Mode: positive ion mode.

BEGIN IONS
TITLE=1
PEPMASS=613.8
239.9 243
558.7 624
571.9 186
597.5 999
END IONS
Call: Reads as inorganic or metal-containing ion. It comes off at 1296 s. CE 35.

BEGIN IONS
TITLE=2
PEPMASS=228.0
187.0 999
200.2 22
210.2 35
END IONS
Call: Reads as inorganic or metal-containing ion. It comes off at 1298 s. CE 35.

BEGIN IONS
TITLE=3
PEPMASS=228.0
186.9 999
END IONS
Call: Reads as inorganic or metal-containing ion. It comes off at 1301 s. CE 35.

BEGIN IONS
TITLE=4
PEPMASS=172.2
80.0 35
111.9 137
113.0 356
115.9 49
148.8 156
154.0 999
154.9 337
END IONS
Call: Tentative composition C10H22NO+. The spectrum may be mixed. It comes off at 1308 s. CE 35.

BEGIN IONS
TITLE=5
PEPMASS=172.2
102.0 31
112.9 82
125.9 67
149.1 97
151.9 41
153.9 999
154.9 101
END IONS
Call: Tentative composition C10H22NO+. It comes off at 1310 s. CE 35.

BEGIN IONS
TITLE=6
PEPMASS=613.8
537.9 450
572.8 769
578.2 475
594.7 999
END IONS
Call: Reads as inorganic or metal-containing ion. It comes off at 1315 s. CE 35.

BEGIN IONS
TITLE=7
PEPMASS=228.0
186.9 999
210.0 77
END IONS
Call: Reads as inorganic or metal-containing ion. It comes off at 1325 s. CE 35.

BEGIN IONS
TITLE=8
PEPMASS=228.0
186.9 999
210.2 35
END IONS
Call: Reads as inorganic or metal-containing ion. It comes off at 1327 s. CE 35.

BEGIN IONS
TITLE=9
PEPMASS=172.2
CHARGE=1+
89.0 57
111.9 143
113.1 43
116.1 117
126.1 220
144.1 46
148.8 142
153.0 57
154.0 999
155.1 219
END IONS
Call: Tentative composition C10H22NO+. It comes off at 1334 s. CE 35.

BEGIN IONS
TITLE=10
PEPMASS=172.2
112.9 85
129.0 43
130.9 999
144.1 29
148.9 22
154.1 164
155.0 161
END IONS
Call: Tentative composition C10H22NO+. It comes off at 1339 s. CE 35.

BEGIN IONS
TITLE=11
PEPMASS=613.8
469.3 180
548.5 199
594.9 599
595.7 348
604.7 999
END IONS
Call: Reads as inorganic or metal-containing ion. The spectrum may be mixed. It comes off at 1344 s. CE 35.

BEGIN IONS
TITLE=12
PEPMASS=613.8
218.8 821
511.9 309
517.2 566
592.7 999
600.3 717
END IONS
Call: Reads as inorganic or metal-containing ion. The spectrum may be mixed. It comes off at 1346 s. CE 35.

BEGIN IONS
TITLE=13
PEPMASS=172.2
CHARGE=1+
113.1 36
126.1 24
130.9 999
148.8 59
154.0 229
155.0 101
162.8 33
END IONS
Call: Tentative composition C10H22NO+. It comes off at 1361 s. CE 35.

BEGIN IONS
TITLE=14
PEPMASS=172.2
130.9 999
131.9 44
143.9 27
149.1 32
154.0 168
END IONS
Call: Tentative composition C10H22NO+. The spectrum may be mixed. It comes off at 1365 s. CE 35.

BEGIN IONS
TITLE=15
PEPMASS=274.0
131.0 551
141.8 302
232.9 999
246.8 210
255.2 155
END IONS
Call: Reads as inorganic or metal-containing ion. It comes off at 1368 s. CE 35.

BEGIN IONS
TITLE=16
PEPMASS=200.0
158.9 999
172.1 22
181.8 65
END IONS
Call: Reads as inorganic or metal-containing ion. The spectrum may be mixed. It comes off at 1370 s. CE 35.

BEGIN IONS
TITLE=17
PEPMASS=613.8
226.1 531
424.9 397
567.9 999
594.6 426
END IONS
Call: Reads as inorganic or metal-containing ion. The spectrum may be mixed. It comes off at 1384 s. CE 35.

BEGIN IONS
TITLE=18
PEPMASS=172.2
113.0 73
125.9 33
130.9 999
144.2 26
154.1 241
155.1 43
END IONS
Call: Tentative composition C10H22NO+. The spectrum may be mixed. It comes off at 1390 s. CE 35.

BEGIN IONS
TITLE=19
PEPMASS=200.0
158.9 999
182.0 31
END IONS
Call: Reads as inorganic or metal-containing ion. It comes off at 1391 s. CE 35.

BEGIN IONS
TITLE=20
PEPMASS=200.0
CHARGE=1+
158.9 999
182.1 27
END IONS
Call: Reads as inorganic or metal-containing ion. It comes off at 1393 s. CE 35.

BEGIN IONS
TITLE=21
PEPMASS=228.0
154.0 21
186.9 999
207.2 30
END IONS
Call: Reads as inorganic or metal-containing ion. It comes off at 1402 s. CE 35.

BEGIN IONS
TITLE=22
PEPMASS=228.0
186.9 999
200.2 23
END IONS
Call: Reads as inorganic or metal-containing ion. The spectrum may be mixed. It comes off at 1407 s. CE 35.

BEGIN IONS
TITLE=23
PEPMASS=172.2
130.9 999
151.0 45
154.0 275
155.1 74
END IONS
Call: Tentative composition C10H22NO+. It comes off at 1416 s. CE 35.

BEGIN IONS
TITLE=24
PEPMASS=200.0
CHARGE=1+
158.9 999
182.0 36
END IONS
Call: Reads as inorganic or metal-containing ion. It comes off at 1416 s. CE 35.

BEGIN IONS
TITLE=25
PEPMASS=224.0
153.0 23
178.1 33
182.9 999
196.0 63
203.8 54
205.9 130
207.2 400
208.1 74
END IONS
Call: Reads as inorganic or metal-containing ion. It comes off at 1418 s. CE 35.

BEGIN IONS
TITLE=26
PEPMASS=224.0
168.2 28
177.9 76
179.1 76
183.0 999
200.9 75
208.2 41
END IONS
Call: Reads as inorganic or metal-containing ion. The spectrum may be mixed. It comes off at 1423 s. CE 35.

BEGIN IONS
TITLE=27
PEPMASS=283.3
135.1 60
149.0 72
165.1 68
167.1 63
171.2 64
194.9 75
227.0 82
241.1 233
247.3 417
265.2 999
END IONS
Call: Tentative composition C18H35O2+. A better scan would help confirm this. The spectrum may be mixed. It comes off at 1424 s. CE 35.

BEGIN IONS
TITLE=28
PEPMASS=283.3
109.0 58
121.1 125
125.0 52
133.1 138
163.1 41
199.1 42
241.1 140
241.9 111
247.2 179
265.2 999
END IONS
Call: Tentative composition C18H35O2+. A better scan would help confirm this. It comes off at 1426 s. CE 35.

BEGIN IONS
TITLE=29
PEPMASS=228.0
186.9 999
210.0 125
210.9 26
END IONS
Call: Reads as inorganic or metal-containing ion. It comes off at 1433 s. CE 35.

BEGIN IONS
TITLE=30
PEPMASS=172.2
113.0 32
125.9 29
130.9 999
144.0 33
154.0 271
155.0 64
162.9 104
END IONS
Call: Tentative composition C10H22NO+. It comes off at 1437 s. CE 35.

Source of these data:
Instrument: LTQ-FT (Thermo Fisher Scientific)
This injection: blank injection
Project: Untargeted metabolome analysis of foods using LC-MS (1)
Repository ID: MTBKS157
